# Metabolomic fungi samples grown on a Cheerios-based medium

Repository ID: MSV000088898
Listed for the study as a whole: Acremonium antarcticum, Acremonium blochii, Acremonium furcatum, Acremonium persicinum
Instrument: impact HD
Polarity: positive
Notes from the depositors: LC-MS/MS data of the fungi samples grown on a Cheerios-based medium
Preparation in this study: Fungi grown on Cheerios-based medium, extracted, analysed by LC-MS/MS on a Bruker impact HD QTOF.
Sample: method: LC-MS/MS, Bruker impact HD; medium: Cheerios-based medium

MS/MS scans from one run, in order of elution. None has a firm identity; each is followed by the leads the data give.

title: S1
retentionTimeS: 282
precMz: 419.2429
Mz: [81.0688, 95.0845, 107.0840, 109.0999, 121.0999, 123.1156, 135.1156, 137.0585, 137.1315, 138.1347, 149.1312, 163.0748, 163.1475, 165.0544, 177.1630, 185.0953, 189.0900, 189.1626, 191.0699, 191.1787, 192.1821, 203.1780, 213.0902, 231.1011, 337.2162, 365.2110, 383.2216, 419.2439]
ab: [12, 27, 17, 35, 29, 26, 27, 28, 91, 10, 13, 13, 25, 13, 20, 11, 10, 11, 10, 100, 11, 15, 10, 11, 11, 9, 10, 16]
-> C24H35O6+; most likely C24H34O6 as [M+H]+. No structure assigned. Estimated probability 0.75.
Fragment ions: 419.2439 = C24H35O6+ precursor | 213.0902 = C14H13O2+ | 203.1780 = C15H23+ | 191.1787 = C14H23+ | 189.1626 = C14H21+ | 189.0900 = C12H13O2+ | 185.0953 = C13H13O+ | 177.1630 = C13H21+ | 163.1475 = C12H19+ | 163.0748 = C10H11O2+ | 149.1312 = C11H17+ | 137.1315 = C10H17+ | 137.0585 = C8H9O2+ | 135.1156 = C10H15+ | 123.1156 = C9H15+ | 121.0999 = C9H13+ | 109.0999 = C8H13+ | 107.0840 = C8H11+ | 95.0845 = C7H11+ | 81.0688 = C6H9+

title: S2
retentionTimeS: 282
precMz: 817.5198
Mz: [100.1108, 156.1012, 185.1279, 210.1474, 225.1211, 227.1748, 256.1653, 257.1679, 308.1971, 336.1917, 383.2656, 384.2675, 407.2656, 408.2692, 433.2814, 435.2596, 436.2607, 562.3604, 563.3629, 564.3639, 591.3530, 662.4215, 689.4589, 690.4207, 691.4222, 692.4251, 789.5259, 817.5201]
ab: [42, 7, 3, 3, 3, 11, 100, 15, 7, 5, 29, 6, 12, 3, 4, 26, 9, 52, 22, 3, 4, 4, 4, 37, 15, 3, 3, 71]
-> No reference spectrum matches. Formula: undetermined. Small ions: 156.1012 C8H14NO2+, 100.1108 C6H14N+.

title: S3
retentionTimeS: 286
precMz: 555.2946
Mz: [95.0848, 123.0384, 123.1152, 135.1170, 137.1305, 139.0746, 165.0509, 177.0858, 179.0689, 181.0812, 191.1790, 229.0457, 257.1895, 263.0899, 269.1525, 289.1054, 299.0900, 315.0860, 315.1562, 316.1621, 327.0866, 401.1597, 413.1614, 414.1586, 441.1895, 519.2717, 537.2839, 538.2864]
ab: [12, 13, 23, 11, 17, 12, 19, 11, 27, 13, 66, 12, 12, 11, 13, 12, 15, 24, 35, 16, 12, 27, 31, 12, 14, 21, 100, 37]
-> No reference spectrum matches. Formula: undetermined. Neutral losses: 2 H2O to 519.2717. Small ions: 123.1152 C9H15+, 95.0848 C7H11+.

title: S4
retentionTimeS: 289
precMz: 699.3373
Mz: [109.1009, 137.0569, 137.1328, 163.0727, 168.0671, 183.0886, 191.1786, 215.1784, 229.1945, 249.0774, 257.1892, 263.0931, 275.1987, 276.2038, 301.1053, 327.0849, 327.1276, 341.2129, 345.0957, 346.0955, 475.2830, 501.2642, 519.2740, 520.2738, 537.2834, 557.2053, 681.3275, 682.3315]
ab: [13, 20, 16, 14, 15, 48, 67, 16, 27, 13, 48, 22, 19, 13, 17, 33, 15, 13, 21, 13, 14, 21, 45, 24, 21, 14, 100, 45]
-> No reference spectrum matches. Tentative formulas, best first: C40H51N4O3S2+ 0.15. Neutral losses: C6H10O5 to 537.2834. Small ions: 109.1009 C8H13+.

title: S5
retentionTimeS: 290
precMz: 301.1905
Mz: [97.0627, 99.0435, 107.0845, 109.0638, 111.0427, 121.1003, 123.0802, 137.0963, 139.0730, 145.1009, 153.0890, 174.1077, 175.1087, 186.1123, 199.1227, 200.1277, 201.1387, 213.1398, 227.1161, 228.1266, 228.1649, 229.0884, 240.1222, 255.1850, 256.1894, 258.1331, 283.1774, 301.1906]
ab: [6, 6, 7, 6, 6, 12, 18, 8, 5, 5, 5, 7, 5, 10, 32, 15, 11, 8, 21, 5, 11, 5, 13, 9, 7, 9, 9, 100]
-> C18H25N2O2+; most likely C18H24N2O2 as [M+H]+. No structure assigned.

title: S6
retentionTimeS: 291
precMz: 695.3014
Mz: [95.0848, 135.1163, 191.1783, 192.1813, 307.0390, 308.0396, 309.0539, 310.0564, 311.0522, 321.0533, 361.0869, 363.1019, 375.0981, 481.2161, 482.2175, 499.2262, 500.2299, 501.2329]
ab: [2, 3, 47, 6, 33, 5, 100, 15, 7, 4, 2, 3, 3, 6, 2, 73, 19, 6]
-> Best ion formula, uncertain: C36H48NaO12+. Estimated probability 0.51.
Fragment ions: 311.0522 = C17H11O6+ | 307.0390 = C12H12NaO8+ | 191.1783 = C14H23+

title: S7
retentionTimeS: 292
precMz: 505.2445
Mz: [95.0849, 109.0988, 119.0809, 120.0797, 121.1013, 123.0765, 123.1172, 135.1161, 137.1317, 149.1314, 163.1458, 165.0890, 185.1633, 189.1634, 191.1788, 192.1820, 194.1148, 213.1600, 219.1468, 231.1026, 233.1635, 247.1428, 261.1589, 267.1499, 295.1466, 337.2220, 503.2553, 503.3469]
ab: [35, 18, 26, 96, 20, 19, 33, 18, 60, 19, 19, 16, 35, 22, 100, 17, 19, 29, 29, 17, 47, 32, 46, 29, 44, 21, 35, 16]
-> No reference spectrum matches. Formula: undetermined. Small ions: 149.1314 C11H17+, 137.1317 C10H17+, 135.1161 C10H15+, 120.0797 C8H10N+, 95.0849 C7H11+. Commonly read as 120.0797 (phenylalanine immonium), though other structures fit.

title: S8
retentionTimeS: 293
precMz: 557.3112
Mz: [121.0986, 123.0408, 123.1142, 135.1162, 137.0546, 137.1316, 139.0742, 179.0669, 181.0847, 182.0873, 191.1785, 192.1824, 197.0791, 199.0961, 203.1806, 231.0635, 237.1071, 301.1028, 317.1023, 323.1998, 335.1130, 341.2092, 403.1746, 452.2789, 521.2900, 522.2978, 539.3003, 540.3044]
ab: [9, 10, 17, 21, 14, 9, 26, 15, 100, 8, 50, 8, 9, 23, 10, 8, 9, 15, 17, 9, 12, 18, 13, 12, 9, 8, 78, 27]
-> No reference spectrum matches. Tentative formulas, best first: C33H41N4O4+ 0.22. Small ions: 137.1316 C10H17+, 135.1162 C10H15+.
